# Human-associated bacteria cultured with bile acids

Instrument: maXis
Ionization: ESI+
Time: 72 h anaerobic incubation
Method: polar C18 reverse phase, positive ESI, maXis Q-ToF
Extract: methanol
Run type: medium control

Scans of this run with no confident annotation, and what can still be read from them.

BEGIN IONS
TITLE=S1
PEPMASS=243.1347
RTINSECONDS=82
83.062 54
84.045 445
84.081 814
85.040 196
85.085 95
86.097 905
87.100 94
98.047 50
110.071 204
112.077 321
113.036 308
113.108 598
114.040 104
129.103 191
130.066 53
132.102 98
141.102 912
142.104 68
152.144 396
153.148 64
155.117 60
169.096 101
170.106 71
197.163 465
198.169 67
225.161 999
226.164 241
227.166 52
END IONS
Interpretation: The ion is C11H19N2O4+. A better scan would help confirm this.

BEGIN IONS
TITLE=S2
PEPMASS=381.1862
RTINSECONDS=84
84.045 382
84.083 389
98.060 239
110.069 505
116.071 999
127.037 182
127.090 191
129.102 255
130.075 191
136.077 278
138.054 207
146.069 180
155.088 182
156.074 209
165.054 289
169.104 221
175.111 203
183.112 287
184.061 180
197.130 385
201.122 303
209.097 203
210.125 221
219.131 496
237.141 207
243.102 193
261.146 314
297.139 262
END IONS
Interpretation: Best ion formula, uncertain: C15H29N2O9+. The call may need more than this one scan.

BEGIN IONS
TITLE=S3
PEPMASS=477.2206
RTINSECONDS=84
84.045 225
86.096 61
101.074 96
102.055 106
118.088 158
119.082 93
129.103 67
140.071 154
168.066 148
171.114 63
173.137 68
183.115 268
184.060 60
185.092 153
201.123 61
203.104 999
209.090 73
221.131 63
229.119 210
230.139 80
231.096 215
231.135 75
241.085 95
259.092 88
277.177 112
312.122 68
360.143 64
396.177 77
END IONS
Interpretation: Likely magnesium adduct ion: MgC15H39N3O10S+. (p = 0.54)

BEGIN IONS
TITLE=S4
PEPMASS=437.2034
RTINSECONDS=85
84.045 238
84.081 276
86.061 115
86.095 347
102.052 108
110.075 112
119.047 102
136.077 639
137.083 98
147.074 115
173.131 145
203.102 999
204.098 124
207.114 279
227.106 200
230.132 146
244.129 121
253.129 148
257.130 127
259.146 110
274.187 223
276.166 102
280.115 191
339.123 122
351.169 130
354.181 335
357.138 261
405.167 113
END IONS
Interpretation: Best ion formula, uncertain: C20H29N4O7+. A better scan would help confirm this. (p = 0.77).
Peaks:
- 357.138: C14H21N4O7+ loss of C6H8
- 351.169: C18H25NO6+•
- 280.115: C9H18N3O7+
- 244.129: C10H18N3O4+
- 227.106: C15H15O2+
- 204.098: C7H14N3O4+
- 203.102: C8H15N2O4+
- 119.047: C6H5N3+•
- 86.061: C4H8NO+
- 84.081: C5H10N+
- 84.045: C4H6NO+

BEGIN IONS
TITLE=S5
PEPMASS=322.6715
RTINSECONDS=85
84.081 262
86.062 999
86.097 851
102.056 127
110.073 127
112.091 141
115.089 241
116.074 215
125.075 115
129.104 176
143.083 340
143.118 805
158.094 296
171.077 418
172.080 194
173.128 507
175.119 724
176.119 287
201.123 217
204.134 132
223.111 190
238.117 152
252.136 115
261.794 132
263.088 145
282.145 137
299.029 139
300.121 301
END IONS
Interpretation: By mass alone: 86.097 C5H12N+, 84.081 C5H10N+. Possible markers: 86.097 (leucine or isoleucine immonium), 84.081 (lysine or pipecolate immonium).

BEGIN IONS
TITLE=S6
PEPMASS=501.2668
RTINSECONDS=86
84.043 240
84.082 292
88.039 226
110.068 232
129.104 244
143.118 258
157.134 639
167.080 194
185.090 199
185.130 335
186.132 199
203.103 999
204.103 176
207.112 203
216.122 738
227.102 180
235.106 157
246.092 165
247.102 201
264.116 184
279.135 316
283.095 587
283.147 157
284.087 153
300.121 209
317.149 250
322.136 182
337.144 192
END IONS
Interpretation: C21H37N6O8+; most likely C21H36N6O8 as [M+H]+. No structure assigned. Likely class: Polypeptides. A better scan would help confirm this. (p = 0.87).
Peaks:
- 337.144: C19H19N3O3+•
- 322.136: C10H20N5O7+
- 284.087: C11H14N3O6+
- 279.135: C14H19N2O4+
- 227.102: C10H15N2O4+
- 207.112: C11H15N2O2+
- 204.103: C12H14NO2+
- 203.103: C8H15N2O4+
- 185.090: C6H11N5O2+•
- 167.080: C6H9N5O+•
- 157.134: C8H17N2O+
- 143.118: C7H15N2O+
- 88.039: C3H6NO2+
- 84.082: C5H10N+

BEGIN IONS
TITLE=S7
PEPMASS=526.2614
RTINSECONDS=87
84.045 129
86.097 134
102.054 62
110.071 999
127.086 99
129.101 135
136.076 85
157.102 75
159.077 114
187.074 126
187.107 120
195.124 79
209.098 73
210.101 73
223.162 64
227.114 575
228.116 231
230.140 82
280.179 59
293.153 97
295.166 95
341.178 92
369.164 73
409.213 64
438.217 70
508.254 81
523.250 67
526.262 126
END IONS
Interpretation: C22H36N7O8+; most likely C22H35N7O8 as [M+H]+. No structure assigned. A better scan would help confirm this. (p = 0.92).
Peaks:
- 526.262: C22H36N7O8+ precursor
- 508.254: C22H34N7O7+ loss of H2O
- 341.178: C10H25N6O7+
- 295.166: C15H23N2O4+
- 230.140: C12H16N5+
- 227.114: C9H15N4O3+
- 195.124: C9H15N4O+
- 187.107: C8H15N2O3+
- 159.077: C6H11N2O3+
- 136.076: C8H10NO+
- 127.086: C6H11N2O+
- 110.071: C5H8N3+
- 86.097: C5H12N+
- 84.045: C4H6NO+
Chance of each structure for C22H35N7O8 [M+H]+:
- CCC(C)C(NC(=O)CNC(=O)C(N)CCC(=O)O)C(=O)NC(Cc1cnc[nH]1)C(=O)NC(C)C(=O)O (in silico) (0.12)
- CC(C)CC(NC(=O)CNC(=O)C(N)CCC(=O)O)C(=O)NC(Cc1cnc[nH]1)C(=O)NC(C)C(=O)O (0.07)
- none of these (0.81)

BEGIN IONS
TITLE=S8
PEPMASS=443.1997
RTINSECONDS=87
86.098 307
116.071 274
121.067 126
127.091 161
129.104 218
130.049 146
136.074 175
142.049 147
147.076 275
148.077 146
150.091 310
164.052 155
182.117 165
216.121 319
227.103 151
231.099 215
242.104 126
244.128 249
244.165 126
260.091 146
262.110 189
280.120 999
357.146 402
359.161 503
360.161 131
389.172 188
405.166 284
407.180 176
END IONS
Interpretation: Best ion formula, uncertain: C20H31N2O9+. (p = 0.72).
Peaks:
- 407.180: C20H27N2O7+ loss of 2 H2O
- 389.172: C20H25N2O6+ loss of 3 H2O
- 359.161: C19H23N2O5+ loss of CH8O4
- 357.146: C19H21N2O5+ loss of CH10O4
- 280.120: C17H16N2O2+•
- 262.110: C17H14N2O+•
- 242.104: C14H14N2O2+•
- 227.103: C10H15N2O4+
- 182.117: C10H16NO2+
- 150.091: C9H12NO+
- 147.076: C5H11N2O3+
- 142.049: C6H8NO3+
- 130.049: C5H8NO3+
- 116.071: C5H10NO2+
Chance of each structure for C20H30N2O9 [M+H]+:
- CC(C)C(NC(=O)C(Cc1ccc(O)cc1)NCC(=O)C(O)C(O)C(O)CO)C(=O)O (in silico) (0.06)
- CC(C)C(NC(=O)C(Cc1ccc(O)cc1)NCC1(O)OC(CO)C(O)C1O)C(=O)O (in silico) (0.05)
- none of these (0.89)
